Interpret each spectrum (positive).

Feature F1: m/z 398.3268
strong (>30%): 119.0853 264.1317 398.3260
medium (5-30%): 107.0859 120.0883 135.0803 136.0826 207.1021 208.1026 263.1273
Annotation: Best ion formula, uncertain: C23H44NO4+. Retention 1.2 min.

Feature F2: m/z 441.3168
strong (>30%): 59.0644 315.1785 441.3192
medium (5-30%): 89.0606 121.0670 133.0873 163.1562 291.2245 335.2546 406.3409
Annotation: Best ion formula, uncertain: C25H45O6+. A better scan would help confirm this. Retention 1.6 min.

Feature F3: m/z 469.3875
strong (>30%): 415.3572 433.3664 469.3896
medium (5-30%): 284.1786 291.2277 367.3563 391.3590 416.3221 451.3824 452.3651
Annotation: Best ion formula, uncertain: C28H53O5+. Confidence 0.59. Retention 1.6 min.
Peaks: 469.3896 = C28H53O5+ (precursor); 451.3824 = C28H51O4+ (H2O lost); 433.3664 = C28H49O3+ (2 H2O lost); 415.3572 = C28H47O2+ (3 H2O lost); 391.3590 = C26H47O2+ (C2H6O3 lost); 367.3563 = C24H47O2+ (C4H6O3 lost)

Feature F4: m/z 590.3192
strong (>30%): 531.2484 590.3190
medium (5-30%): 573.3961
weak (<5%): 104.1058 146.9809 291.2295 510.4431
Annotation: Probably LPC 22:6, C30H50NO7P, as [M+Na]+. Confidence 0.74. Retention 1.3 min.
Peaks: 590.3190 = C30H50NNaO7P+ (precursor); 531.2484 = C27H41NaO7P+ (C3H9N lost); 291.2295 = C17H32NaO2+; 146.9809 = C2H5NaO4P+

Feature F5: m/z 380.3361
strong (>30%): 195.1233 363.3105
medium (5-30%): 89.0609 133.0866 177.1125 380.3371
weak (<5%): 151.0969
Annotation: [M+NH4]+ of C20H42O5; probably 3,6,9,12-Tetraoxatetracosan-1-ol, CCCCCCCCCCCCOCCOCCOCCOCCO or a near isomer. Confidence 0.79. Retention 1.9 min.
Possible structures for C20H42O5 [M+NH4]+ (probability): 3,6,9,12-Tetraoxatetracosan-1-ol, CCCCCCCCCCCCOCCOCCOCCOCCO (79%); 2-[2-[2-[2-(3-methylundecoxy)ethoxy]ethoxy]ethoxy]ethanol, CCCCCCCCC(C)CCOCCOCCOCCOCCO (4%); other (17%)
Peaks: 380.3371 = C20H46NO5+ (precursor); 363.3105 = C20H43O5+ (NH3 lost); 195.1233 = C8H19O5+ (C12H27N lost); 151.0969 = C6H15O4+

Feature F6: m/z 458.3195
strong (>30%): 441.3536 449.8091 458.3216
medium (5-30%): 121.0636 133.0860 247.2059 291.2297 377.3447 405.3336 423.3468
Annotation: No confident match or formula. Retention 1.3 min.

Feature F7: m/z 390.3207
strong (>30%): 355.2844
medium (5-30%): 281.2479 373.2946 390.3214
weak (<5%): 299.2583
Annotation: Likely formula C21H40O5 ([M+NH4]+, ion C21H44NO5+). Likely class: Glycerolipids. Confidence 0.99. Retention 1.3 min.
Peaks: 390.3214 = C21H44NO5+ (precursor); 373.2946 = C21H41O5+ (NH3 lost); 355.2844 = C21H39O4+ (H2O + NH3 lost); 299.2583 = C18H35O3+ (C3H9NO2 lost); 281.2479 = C18H33O2+ (C3H11NO3 lost)

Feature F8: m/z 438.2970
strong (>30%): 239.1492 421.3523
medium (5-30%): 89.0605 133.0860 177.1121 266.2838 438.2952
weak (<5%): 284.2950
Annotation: Best ion formula, uncertain: C21H45NO6P+. Retention 2.1 min.

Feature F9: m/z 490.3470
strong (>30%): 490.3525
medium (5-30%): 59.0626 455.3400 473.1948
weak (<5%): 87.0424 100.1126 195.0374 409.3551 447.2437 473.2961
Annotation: Best ion formula, uncertain: C24H53KNO6+. Another ion of the same compound would help confirm this. Retention 2.0 min.

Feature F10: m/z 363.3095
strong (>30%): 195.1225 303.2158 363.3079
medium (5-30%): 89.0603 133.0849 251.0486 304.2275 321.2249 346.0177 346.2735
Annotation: Best ion formula, uncertain: C20H43O5+. A better scan would help confirm this. Retention 1.9 min.

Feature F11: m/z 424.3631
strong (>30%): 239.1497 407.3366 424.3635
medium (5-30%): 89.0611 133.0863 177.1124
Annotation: [M+NH4]+ of C22H46O6; probably Laureth-5, CCCCCCCCCCCCOCCOCCOCCOCCOCCO or a near isomer. Likely class: Organooxygen compounds. Confidence 0.78. Retention 1.8 min.
Possible structures for C22H46O6 [M+NH4]+ (probability): Laureth-5, CCCCCCCCCCCCOCCOCCOCCOCCOCCO (78%); CCCCCCCCCCC(C)OCCOCCOCCOCCOCCO (4%); other (18%)
Peaks: 424.3635 = C22H50NO6+ (precursor); 407.3366 = C22H47O6+ (NH3 lost); 239.1497 = C10H23O6+ (C12H27N lost)

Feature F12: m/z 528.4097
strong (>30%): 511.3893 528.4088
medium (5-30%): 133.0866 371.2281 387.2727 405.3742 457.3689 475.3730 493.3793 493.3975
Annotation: Best ion formula, uncertain: C26H58NO9+. A better scan would help confirm this. Confidence 0.81. Retention 1.2 min.
Peaks: 528.4088 = C26H58NO9+ (precursor); 511.3893 = C26H55O9+ (NH3 lost); 371.2281 = C16H35O9+ (C10H23N lost); 133.0866 = C6H13O3+

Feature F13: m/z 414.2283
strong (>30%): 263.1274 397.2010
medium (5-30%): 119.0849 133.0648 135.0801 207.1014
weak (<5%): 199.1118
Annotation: Likely formula C24H28O5 ([M+NH4]+, ion C24H32NO5+). Confidence 0.86. Retention 1.2 min.
Peaks: 397.2010 = C24H29O5+ (NH3 lost); 263.1274 = C15H19O4+ (C9H13NO lost); 207.1014 = C12H15O3+; 199.1118 = C14H15O+; 135.0801 = C9H11O+; 133.0648 = C9H9O+; 119.0849 = C9H11+

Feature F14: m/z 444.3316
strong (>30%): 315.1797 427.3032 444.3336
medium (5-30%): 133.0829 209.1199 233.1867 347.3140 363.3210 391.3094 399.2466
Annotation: Likely CC(C)(C)CC(C)(C)c1ccc(OCCOCCOCCOCCOCCO)cc1 (C24H42O6, [M+NH4]+). Likely class: Benzene and substituted derivatives. Confidence 0.74. Retention 1.2 min.
Possible structures for C24H42O6 [M+NH4]+ (probability): CC(C)(C)CC(C)(C)c1ccc(OCCOCCOCCOCCOCCO)cc1 (74%); other (26%)
Peaks: 444.3336 = C24H46NO6+ (precursor); 427.3032 = C24H43O6+ (NH3 lost); 347.3140 = C20H43O4+ (C4H3NO2 lost); 315.1797 = C16H27O6+ (*c1ccc(OCCOCCOCCOCCOCCO)cc1)

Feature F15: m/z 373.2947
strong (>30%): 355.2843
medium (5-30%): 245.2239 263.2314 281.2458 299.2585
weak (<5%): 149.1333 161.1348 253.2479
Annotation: Tentatively the lipid MG 18:1;O (C21H40O5, [M+H]+). Confidence 0.66. Retention 1.3 min.
Peaks: 355.2843 = C21H39O4+ (H2O lost); 299.2585 = C18H35O3+ (C3H6O2 lost); 281.2458 = C18H33O2+ (C3H8O3 lost); 149.1333 = C11H17+

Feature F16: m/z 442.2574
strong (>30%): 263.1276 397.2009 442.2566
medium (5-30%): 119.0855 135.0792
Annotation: Neutral losses: C2H7N to 397.2009. Ranked ion formulas (unconfirmed): C26H36NO5+ (74% of fragment height). If C26H36NO5+: assigned ions: 397.2009 C24H29O5+, 263.1276 C15H19O4+, 119.0855 C9H11+. Retention 1.2 min.

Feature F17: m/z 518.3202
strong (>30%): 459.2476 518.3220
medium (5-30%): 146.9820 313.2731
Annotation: Tentatively the lipid LPC 16:0 (C24H50NO7P, [M+Na]+). Confidence 0.63. Retention 1.6 min.
Peaks: 518.3220 = C24H50NNaO7P+ (precursor); 459.2476 = C21H41NaO7P+ (C3H9N lost); 313.2731 = C19H37O3+; 146.9820 = C2H5NaO4P+

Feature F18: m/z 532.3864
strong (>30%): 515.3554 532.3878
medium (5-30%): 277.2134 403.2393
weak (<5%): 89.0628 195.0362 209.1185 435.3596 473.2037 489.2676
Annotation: [M+NH4]+ of C28H50O8; best candidate, uncertain: CC(C)(C)CC(C)(C)c1ccc(OCCOCCOCCOCCOCCOCCOCCO)cc1. A better scan would help confirm this. Confidence 0.57. Retention 1.3 min.
Possible structures for C28H50O8 [M+NH4]+ (probability): CC(C)(C)CC(C)(C)c1ccc(OCCOCCOCCOCCOCCOCCOCCO)cc1 (57%); CCCCCC(C)(C)c1ccc(OCCOCCOCCOCCOCCOCCOCCO)cc1 (4%); other (39%)
Peaks: 532.3878 = C28H54NO8+ (precursor); 515.3554 = C28H51O8+ (NH3 lost); 209.1185 = C12H17O3+

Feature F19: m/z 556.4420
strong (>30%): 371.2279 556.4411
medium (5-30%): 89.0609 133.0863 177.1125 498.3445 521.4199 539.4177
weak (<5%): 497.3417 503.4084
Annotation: [M+NH4]+ of C28H58O9; a weak lead is Octaethylene glycol monododecyl ether, CCCCCCCCCCCCOCCOCCOCCOCCOCCOCCOCCOCCO or something close to it. Likely class: Organooxygen compounds. Confidence 0.60. Retention 1.7 min.
Possible structures for C28H58O9 [M+NH4]+ (probability): Octaethylene glycol monododecyl ether, CCCCCCCCCCCCOCCOCCOCCOCCOCCOCCOCCOCCO (60%); CCCCCCCCCCC(C)OCCOCCOCCOCCOCCOCCOCCOCCO (in silico) (3%); other (37%)
Peaks: 556.4411 = C28H62NO9+ (precursor); 539.4177 = C28H59O9+ (NH3 lost); 371.2279 = C16H35O9+ (C12H27N lost); 177.1125 = C8H17O4+; 133.0863 = C6H13O3+; 89.0609 = C4H9O2+

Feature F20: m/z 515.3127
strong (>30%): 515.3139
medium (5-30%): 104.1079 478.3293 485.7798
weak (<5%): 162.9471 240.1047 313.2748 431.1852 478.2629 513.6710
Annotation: By mass alone: 104.1079 C5H14NO+. Often a marker: 104.1079 (choline); isomers are possible. Retention 1.7 min.

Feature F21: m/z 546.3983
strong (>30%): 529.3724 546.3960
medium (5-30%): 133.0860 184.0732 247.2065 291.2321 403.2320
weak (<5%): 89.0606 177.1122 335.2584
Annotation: Neutral losses: NH3 to 529.3724. Ranked ion formulas (unconfirmed): C29H56NO8+ (87% of fragment height). If right, neutral C29H52O8, [M+NH4]+. If C29H56NO8+: fragments: 529.3724 C29H53O8+, 403.2320 C20H35O8+, 291.2321 C19H31O2+, 247.2065 C17H27O+. Retention 1.4 min.

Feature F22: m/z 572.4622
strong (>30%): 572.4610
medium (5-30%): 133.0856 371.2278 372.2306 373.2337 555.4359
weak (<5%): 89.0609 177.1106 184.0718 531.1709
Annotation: By mass alone: 89.0609 C4H9O2+. Often a marker: 89.0609 (polyethylene glycol unit); isomers are possible. Retention 2.1 min.

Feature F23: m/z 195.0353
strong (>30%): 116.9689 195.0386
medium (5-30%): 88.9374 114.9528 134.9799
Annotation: Likely inorganic or metal-containing ion. Confidence 0.80. Retention 1.2 min.

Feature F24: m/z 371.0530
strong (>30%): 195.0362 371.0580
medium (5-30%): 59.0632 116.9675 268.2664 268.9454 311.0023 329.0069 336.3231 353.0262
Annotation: Likely metal adduct ion. A better scan would help confirm this. Confidence 0.76. Retention 2.1 min.

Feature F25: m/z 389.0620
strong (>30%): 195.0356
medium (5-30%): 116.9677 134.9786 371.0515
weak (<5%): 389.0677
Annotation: The ion at 195.0356 would be the monomer if this is a proton-bound dimer. Ranked ion formulas (unconfirmed): C15H15F2N2O6S+ (100% of fragment height). Retention 1.6 min.

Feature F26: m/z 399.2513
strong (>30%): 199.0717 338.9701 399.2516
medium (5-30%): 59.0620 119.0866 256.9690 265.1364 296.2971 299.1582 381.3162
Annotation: Best ion formula, uncertain: C18H40O7P+. A better scan would help confirm this. Retention 1.3 min.

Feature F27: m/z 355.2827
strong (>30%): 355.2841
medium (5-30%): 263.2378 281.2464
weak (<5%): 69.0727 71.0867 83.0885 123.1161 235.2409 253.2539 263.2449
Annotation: Best ion formula, uncertain: C21H39O4+. Confidence 0.83. Retention 1.2 min.
Peaks: 355.2841 = C21H39O4+ (precursor); 281.2464 = C18H33O2+ (C3H6O2 lost); 263.2378 = C18H31O+ (C3H8O3 lost); 253.2539 = C17H33O+ (C4H6O3 lost); 235.2409 = C17H31+ (C4H8O4 lost); 123.1161 = C9H15+; 71.0867 = C5H11+

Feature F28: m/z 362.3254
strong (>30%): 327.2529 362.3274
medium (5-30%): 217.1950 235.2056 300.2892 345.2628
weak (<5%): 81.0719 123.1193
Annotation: Best ion formula, uncertain: C20H44NO4+. Much of the strong signal is not assigned to this ion. Retention 1.2 min.

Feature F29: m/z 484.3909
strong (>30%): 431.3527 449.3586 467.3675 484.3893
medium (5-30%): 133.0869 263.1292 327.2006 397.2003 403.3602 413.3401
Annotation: Neutral losses: NH3 to 467.3675, H2O + NH3 to 449.3586. Ranked ion formulas (unconfirmed): C27H54N3O2S+ (74% of fragment height). Retention 1.2 min.

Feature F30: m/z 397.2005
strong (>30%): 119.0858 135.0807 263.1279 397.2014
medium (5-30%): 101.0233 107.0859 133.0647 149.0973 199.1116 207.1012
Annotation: Best ion formula, uncertain: C24H29O5+. Confidence 0.58. Retention 1.2 min.
Possible structures for C24H30O6 [M+H-H2O]+ (probability): Dimethyldibenzylidene sorbitol, Cc1ccc(C2OC3COC(c4ccc(C)c(C)c4)OC3C(C(O)CO)O2)cc1C (10%); Cc1cc(C)cc(C2OC3COC(c4cc(C)cc(C)c4)OC3C(C(O)CO)O2)c1 (3%); other (87%)
Peaks: 397.2014 = C24H29O5+ (precursor); 263.1279 = C15H19O4+ (C9H10O lost); 207.1012 = C12H15O3+ (C12H14O2 lost); 199.1116 = C14H15O+ (C10H14O4 lost); 149.0973 = C10H13O+; 135.0807 = C9H11O+; 133.0647 = C9H9O+; 119.0858 = C9H11+; 107.0859 = C8H11+; 101.0233 = C4H5O3+

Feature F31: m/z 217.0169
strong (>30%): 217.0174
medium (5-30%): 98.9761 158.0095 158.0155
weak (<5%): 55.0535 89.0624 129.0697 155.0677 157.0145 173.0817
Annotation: Reads as iron adduct ion (FeC10H11NO+). Confidence 0.55. Retention 1.2 min.

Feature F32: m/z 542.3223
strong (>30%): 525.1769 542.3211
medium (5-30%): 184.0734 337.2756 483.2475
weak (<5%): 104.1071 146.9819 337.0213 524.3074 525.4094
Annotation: Best ion formula, uncertain: C28H49NO7P+. Retention 1.2 min.

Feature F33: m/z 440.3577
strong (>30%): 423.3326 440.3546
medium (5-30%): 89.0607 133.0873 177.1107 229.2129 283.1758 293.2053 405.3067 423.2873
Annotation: Neutral losses: NH3 to 423.3326. By mass alone: 89.0607 C4H9O2+. Retention 1.2 min.

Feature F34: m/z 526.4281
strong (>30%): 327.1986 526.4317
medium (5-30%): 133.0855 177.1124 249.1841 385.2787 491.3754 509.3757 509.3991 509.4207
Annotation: Ion formula C27H60NO8+; adduct and structure open. A better scan would help confirm this. Retention 1.2 min.

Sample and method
Sample origin: Homo sapiens
Study design: Fasted plasma from bipolar disorder patients and healthy controls was profiled by lipidomics after a 7-day diet journaling period. The aim is to find differences in lipid concentrations between bipolar and control subjects while correcting for diet, age, gender and medication.
Sample metadata: method: positive mode QTOF; clinical group: bipolar disorder (type I); material: fasted plasma
Title: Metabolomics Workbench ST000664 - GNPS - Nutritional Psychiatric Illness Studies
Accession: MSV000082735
